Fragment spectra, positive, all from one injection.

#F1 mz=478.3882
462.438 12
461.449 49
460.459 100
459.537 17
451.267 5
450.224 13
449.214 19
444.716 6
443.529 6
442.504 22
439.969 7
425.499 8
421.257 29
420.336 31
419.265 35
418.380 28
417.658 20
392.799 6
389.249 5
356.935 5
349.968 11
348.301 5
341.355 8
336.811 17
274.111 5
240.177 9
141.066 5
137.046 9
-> Ion formula probably C29H52NO4+. A better scan would help confirm this. Some main peaks are unassigned, so the spectrum may be mixed. Retention time: 76.5 min.

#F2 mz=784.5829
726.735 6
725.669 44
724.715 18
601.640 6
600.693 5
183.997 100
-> Ion formula probably C44H83NO8P+. A better scan would help confirm this. Some main peaks are unassigned, so the spectrum may be mixed. Retention time: 77.3 min.

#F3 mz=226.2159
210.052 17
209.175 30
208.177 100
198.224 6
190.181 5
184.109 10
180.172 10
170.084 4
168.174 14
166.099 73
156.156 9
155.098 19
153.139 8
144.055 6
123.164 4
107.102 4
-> Low-mass fragments fit 168.174 C11H22N+, 153.139 C9H17N2+. Retention time: 76.0 min.

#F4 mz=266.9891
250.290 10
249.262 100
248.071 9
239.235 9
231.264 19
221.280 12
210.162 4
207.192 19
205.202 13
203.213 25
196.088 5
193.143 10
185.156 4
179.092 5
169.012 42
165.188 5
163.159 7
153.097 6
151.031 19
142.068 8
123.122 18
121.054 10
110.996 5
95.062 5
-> Likely inorganic or metal-containing ion. A better scan would help confirm this. Retention time: 76.5 min.

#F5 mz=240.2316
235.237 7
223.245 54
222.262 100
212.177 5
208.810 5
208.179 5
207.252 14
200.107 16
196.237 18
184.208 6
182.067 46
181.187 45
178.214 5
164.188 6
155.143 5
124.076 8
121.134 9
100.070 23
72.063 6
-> Ion formula probably C15H30NO+. Some main peaks are unassigned, so the spectrum may be mixed. Retention time: 75.9 min.

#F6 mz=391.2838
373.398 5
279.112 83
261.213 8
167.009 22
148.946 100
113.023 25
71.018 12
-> Ion formula probably C24H39O4+. A better scan would help confirm this. Some main peaks are unassigned, so the spectrum may be mixed. Retention time: 77.1 min.

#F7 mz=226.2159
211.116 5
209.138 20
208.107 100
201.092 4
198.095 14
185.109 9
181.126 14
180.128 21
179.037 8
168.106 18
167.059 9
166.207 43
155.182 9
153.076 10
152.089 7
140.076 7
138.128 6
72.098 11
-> Ion formula probably C14H28NO+. A better scan would help confirm this. Some main peaks are unassigned, so the spectrum may be mixed. Retention time: 77.0 min.

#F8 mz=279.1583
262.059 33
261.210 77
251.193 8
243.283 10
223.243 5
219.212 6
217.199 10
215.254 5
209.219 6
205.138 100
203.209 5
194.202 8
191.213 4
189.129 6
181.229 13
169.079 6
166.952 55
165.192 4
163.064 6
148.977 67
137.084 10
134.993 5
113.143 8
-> Ion formula C16H23O4+; adduct and structure open. A better scan would help confirm this. Some main peaks are unassigned, so the spectrum may be mixed. Retention time: 76.0 min.

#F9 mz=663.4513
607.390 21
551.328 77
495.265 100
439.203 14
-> Losses from the precursor: C4H8 to 607.390. [M+H]+ of C42H63O4P, probably Tris(2,4-di-tert-butylphenyl)phosphate, CC(C)(C)c1ccc(OP(=O)(Oc2ccc(C(C)(C)C)cc2C(C)(C)C)Oc2ccc(C(C)(C)C)cc2C(C)(C)C)c(C(C)(C)C)c1. Likely class: Organic phosphoric acids and derivatives. Retention time: 76.0 min.
Structure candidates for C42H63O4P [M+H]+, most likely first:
- Tris(2,4-di-tert-butylphenyl)phosphate, CC(C)(C)c1ccc(OP(=O)(Oc2ccc(C(C)(C)C)cc2C(C)(C)C)Oc2ccc(C(C)(C)C)cc2C(C)(C)C)c(C(C)(C)C)c1, p=80%
- tris(3,5-ditert-butylphenyl) phosphate, CC(C)(C)c1cc(OP(=O)(Oc2cc(C(C)(C)C)cc(C(C)(C)C)c2)Oc2cc(C(C)(C)C)cc(C(C)(C)C)c2)cc(C(C)(C)C)c1, p=4%
- not listed, p=16%

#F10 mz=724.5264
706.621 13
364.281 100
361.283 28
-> Ion formula C41H75NO7P+; adduct and structure open. A better scan would help confirm this. Retention time: 76.7 min.

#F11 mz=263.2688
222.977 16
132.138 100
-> Ion formula probably C14H35N2O2+. Retention time: 76.7 min.

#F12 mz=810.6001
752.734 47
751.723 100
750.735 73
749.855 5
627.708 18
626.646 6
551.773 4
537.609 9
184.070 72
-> Ion formula probably C46H85NO8P+. Some main peaks are unassigned, so the spectrum may be mixed. Retention time: 76.3 min.

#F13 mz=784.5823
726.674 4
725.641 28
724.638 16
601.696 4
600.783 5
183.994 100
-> Tentatively the lipid PC 36:3 (C44H82NO8P, [M+H]+). A better scan would help confirm this. Retention time: 76.3 min.

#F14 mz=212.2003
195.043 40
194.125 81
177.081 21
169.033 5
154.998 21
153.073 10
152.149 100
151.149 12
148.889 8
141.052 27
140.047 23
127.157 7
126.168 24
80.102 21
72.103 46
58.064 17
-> Ion formula probably C13H26NO+. Some main peaks are unassigned, so the spectrum may be mixed. Retention time: 75.7 min.

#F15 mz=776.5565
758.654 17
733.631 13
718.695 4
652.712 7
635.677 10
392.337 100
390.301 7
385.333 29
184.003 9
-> Ion formula probably C45H79NO7P+. Retention time: 76.9 min.

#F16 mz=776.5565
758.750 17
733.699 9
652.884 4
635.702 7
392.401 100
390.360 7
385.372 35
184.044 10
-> Ion formula C45H79NO7P+; adduct and structure open. Likely class: Glycerophospholipids. A better scan would help confirm this. Retention time: 75.7 min.

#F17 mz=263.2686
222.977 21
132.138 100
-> Ion formula probably C14H35N2O2+. Retention time: 75.7 min.

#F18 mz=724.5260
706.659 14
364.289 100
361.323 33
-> Ion formula probably C41H75NO7P+. A better scan would help confirm this. Retention time: 75.7 min.

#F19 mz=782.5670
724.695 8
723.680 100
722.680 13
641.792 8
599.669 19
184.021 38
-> Ion formula probably C44H81NO8P+. Some main peaks are unassigned, so the spectrum may be mixed. Retention time: 76.3 min.

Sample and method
Organism: Papio anubis
MS platform: LTQ Orbitrap Velos (Thermo Scientific)
Material: fetal cardiac tissue
Dataset: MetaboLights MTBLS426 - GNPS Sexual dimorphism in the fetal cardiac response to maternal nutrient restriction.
